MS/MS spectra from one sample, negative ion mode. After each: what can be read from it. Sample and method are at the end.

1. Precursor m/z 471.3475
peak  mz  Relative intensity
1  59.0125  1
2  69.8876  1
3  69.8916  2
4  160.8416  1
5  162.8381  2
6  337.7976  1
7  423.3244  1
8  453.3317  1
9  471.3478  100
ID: Best ion formula, uncertain: C30H47O4-. Collision energy 27.5.

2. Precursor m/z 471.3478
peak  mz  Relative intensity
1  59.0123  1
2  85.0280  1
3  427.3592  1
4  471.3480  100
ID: The ion is C30H47O4-. Collision energy 27.5.

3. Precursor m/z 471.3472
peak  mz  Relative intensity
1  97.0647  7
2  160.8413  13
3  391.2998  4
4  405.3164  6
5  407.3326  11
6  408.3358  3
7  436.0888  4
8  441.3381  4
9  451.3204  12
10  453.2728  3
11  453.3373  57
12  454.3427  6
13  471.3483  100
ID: Candidate ion formulas, none certain: C30H47O4- (37% of fragment height). Under C30H47O4-: main product ions: 453.3373 C30H45O3-, 441.3381 C29H45O3-, 407.3326 C29H43O-, 405.3164 C29H41O-. Losses from the precursor: H2O to 453.3373, CH2O2 + H2O to 407.3326. Collision energy 27.5.

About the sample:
Organism listed for the study: Hydrangea macrophylla
Acquired on: Q Exactive
Title: Reference metabolome of Hydrangea macrophylla, several tissues, redundant spectra removed
